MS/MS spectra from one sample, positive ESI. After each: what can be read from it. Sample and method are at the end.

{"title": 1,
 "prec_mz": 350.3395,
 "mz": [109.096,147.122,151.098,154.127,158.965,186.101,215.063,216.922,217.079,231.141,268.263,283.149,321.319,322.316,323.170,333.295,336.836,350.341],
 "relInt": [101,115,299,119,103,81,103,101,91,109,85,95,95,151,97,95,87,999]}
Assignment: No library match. No formula scored well. tR 9.8 min.

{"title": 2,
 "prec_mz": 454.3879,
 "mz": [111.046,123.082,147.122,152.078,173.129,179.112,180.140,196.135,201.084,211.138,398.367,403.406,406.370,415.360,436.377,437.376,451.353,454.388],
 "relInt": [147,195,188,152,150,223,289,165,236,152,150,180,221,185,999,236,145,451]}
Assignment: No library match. Ranked ion formulas (unconfirmed): C27H52NO4+ 0.91. Top candidate: [M+H]+ of C27H51NO4. If C27H52NO4+: fragments: 436.377 C27H50NO3+, 406.370 C26H48NO2+, 398.367 C24H48NO3+, 180.140 C11H18NO+, 123.082 C8H11O+, 111.046 C6H7O2+. Mass differences fit H2O to 436.377. tR 8.7 min.

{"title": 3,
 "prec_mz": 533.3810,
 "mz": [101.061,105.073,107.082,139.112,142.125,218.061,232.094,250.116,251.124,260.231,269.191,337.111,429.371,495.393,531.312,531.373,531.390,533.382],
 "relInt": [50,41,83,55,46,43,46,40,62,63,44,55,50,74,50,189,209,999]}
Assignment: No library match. No formula scored well. Small ions: 101.061 C5H9O2+. tR 8.7 min.

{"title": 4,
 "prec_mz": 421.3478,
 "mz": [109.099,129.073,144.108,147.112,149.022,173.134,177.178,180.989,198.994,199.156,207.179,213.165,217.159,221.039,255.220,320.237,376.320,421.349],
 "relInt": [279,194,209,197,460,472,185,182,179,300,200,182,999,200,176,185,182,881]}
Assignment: Tentative composition C30H45O+. tR 8.8 min.

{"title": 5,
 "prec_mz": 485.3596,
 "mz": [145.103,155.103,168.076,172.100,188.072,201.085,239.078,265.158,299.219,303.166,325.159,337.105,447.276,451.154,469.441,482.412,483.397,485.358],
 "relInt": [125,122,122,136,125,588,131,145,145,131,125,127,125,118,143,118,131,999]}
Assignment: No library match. No formula scored well. tR 9.2 min.

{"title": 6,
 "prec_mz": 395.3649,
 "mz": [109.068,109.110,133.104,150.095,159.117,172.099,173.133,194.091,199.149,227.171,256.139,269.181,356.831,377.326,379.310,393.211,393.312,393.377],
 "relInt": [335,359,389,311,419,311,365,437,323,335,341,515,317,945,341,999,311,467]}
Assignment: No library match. No formula scored well. Small ions: 173.133 C13H17+. tR 9.1 min.

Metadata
Organism or sample type: Homo sapiens
MS platform: maXis (Bruker Daltonics maXis series)
Preparation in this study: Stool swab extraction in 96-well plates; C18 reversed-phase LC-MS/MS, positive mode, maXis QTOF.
This injection: material: human stool
Study: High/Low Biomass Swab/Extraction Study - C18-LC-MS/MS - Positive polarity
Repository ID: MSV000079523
